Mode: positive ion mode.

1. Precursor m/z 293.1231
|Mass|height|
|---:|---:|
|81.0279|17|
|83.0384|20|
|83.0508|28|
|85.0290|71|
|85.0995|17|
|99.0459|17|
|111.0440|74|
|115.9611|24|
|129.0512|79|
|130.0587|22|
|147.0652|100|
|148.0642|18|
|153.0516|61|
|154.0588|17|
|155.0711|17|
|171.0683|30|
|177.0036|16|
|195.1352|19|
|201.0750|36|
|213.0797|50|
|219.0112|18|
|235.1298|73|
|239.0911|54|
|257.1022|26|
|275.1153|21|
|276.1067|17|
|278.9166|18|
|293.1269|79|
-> The ion at 147.0652 would be the monomer if this is a proton-bound dimer. Losses from the precursor: 2 H2O to 257.1022, 3 H2O to 239.0911, C6H10O4 to 147.0652. Small ions: 111.0440 C6H7O2+. No formula scored well. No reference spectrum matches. RT = 4.5 min

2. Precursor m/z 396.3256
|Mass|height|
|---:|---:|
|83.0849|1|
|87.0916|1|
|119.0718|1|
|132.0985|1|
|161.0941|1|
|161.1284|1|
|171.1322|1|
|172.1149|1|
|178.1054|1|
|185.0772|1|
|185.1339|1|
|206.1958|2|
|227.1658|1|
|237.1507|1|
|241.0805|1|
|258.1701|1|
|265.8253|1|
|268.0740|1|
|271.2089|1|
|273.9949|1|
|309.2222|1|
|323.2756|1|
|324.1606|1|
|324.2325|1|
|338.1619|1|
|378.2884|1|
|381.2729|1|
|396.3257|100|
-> Tentative composition C27H42NO+. Another ion of the same compound would help confirm this. RT = 4.5 min

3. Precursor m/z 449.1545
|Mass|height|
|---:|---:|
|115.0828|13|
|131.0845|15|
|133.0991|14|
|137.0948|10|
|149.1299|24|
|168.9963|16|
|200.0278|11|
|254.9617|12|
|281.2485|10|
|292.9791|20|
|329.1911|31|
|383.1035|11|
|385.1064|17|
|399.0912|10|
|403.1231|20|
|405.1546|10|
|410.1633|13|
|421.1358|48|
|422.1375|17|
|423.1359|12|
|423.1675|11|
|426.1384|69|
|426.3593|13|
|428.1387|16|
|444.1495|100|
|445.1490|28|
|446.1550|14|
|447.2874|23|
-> Ion formula C19H31KNaO8+; adduct and structure open. Another ion of the same compound would help confirm this. Much of the strong signal is not assigned to this ion. RT = 5.2 min

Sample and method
Organism or sample type: Homo sapiens
Acquired on: maXis
Study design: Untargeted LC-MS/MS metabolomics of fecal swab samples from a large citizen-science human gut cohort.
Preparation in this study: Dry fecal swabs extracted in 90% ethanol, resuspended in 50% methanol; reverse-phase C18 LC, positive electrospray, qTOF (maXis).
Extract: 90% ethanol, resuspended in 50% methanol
Clinical group: unhealthy (not otherwise specified)
Material: feces
Project: AmericanGut3K dataset
Tags: Fecal
Repository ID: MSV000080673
